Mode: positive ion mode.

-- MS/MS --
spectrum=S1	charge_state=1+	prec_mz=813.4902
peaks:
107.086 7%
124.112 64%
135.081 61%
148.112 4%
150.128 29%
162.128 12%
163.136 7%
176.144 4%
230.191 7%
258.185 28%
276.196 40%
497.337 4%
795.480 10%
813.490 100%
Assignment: Small ions: 162.128 C11H16N+, 150.128 C10H16N+, 148.112 C10H14N+, 135.081 C9H11O+, 124.112 C8H14N+, 107.086 C8H11+. Elutes at 391 s.

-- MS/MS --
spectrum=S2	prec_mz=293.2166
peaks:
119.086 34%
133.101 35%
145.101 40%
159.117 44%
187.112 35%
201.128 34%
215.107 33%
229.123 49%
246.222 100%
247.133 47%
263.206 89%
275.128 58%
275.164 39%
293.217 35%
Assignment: Losses from the precursor: CH2O to 263.206. Elutes at 397 s.

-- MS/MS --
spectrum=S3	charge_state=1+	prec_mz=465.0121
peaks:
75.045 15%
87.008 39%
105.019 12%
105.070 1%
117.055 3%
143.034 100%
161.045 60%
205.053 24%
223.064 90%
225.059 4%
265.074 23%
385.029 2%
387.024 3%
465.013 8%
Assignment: Small ions: 105.019 C3H5O4+, 87.008 C3H3O3+, 75.045 C3H7O2+. Elutes at 402 s.

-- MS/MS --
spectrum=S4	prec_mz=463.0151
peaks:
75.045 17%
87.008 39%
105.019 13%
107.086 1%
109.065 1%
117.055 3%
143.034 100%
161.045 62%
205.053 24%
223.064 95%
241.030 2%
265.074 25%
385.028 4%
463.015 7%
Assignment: Small ions: 105.019 C3H5O4+, 87.008 C3H3O3+, 75.045 C3H7O2+. Elutes at 402 s.

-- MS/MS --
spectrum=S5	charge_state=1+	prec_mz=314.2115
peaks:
91.053 3%
93.069 5%
105.069 3%
133.065 5% "C9H9O+ (loss of C11H19NO)"
133.087 5%
146.097 18% "C10H12N+ (loss of C10H16O2)"
147.103 3%
246.149 37% "C15H20NO2+ (loss of C5H8)"
279.124 3%
279.160 3%
295.204 8%
295.706 6%
296.203 8% "C20H26NO+ (loss of H2O)"
314.213 100% "C20H28NO2+ precursor"
Assignment: Ion formula probably C20H28NO2+. A better scan would help confirm this. (p = 0.76). Elutes at 411 s.

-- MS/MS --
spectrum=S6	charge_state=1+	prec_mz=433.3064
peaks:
81.071 8% "C6H9+"
91.055 7% "C7H7+"
93.071 10% "C7H9+"
95.050 8% "C6H7O+"
95.086 8% "C7H11+"
105.070 10% "C8H9+"
107.086 10% "C8H11+"
119.086 9% "C9H11+"
121.101 8% "C9H13+"
133.102 8%
135.081 8% "C9H11O+"
170.118 18% "C9H16NO2+"
415.296 21%
433.307 100% "C25H41N2O4+ precursor"
Assignment: Likely formula C25H40N2O4 ([M+H]+, ion C25H41N2O4+). (p = 0.74). Elutes at 418 s.

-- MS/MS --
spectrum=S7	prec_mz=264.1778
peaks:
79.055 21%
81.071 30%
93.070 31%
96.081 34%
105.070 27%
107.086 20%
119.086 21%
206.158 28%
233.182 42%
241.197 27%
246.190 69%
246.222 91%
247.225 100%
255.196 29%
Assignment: Small ions: 119.086 C9H11+, 107.086 C8H11+, 105.070 C8H9+, 96.081 C6H10N+, 93.070 C7H9+, 81.071 C6H9+, 79.055 C6H7+. Elutes at 425 s.

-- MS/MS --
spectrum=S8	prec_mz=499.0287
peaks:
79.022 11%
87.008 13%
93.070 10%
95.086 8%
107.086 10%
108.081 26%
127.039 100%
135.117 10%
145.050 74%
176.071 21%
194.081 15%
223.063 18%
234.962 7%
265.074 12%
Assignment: Small ions: 135.117 C10H15+, 127.039 C6H7O3+, 108.081 C7H10N+, 107.086 C8H11+, 95.086 C7H11+, 93.070 C7H9+, 87.008 C3H3O3+. Formula candidates: C18H15N2O13S+ (score 0.09, explains 94%). Elutes at 434 s.

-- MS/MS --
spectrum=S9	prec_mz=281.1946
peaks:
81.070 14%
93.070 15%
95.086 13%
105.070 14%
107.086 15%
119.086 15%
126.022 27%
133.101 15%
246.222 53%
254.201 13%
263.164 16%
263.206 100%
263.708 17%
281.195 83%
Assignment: Small ions: 119.086 C9H11+, 107.086 C8H11+, 105.070 C8H9+, 95.086 C7H11+, 93.070 C7H9+. Elutes at 436 s.

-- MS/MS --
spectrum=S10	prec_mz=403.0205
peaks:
79.022 6% "C2H7OS+"
93.070 5% "C7H9+"
96.961 6%
105.070 5% "C8H9+"
112.112 5%
113.060 18% "C6H9O2+"
119.086 5% "C9H11+"
144.987 100% "C6H6ClS+"
146.976 9%
180.964 13%
325.007 8% "C16H11ClNaO2S+ (loss of C2H6OS)"
380.752 6%
381.256 5%
385.202 7%
Assignment: Ion formula probably C18H17ClNaO3S2+. (p = 0.60). Elutes at 441 s.

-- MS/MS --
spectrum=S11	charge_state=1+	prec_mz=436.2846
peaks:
109.102 5% "C8H13+"
133.089 5%
146.096 15% "C10H12N+"
201.113 4%
344.240 5%
355.198 5%
365.149 10%
383.162 5%
383.185 4%
401.199 8%
417.771 4%
419.122 6%
419.212 6%
436.286 100% "C28H38NO3+ precursor"
Assignment: Ion formula probably C28H38NO3+. This ion alone may not settle the call. (p = 0.72). Elutes at 442 s.

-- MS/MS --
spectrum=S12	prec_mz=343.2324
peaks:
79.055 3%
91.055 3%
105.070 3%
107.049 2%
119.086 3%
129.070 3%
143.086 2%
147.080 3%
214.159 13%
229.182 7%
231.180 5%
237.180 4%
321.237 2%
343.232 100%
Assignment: Small ions: 143.086 C11H11+, 129.070 C10H9+, 119.086 C9H11+, 107.049 C7H7O+, 105.070 C8H9+, 91.055 C7H7+, 79.055 C6H7+. Elutes at 445 s.

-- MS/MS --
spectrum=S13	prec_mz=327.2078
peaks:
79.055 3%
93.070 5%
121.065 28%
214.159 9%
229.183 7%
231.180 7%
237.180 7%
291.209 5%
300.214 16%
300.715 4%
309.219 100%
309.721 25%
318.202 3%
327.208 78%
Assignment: Small ions: 121.065 C8H9O+, 93.070 C7H9+. Elutes at 456 s.

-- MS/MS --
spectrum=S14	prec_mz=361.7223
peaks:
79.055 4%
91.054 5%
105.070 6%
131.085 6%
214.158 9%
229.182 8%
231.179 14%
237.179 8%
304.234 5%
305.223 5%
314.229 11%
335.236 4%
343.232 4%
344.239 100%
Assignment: Small ions: 105.070 C8H9+, 91.054 C7H7+. Elutes at 459 s.

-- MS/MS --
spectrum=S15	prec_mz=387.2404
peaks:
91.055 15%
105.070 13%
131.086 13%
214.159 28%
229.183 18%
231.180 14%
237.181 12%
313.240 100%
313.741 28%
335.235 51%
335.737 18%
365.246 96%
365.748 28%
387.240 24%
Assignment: Losses from the precursor: C2H2O3 to 313.240. Small ions: 131.086 C10H11+, 105.070 C8H9+, 91.055 C7H7+. Elutes at 460 s.

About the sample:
Source given for the study: environmental samples
Mass spectrometer: Q Exactive
Preparation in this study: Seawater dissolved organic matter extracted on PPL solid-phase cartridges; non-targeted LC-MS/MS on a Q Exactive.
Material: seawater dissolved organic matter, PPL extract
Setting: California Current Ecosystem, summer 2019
Extract: PPL solid-phase extraction
Study: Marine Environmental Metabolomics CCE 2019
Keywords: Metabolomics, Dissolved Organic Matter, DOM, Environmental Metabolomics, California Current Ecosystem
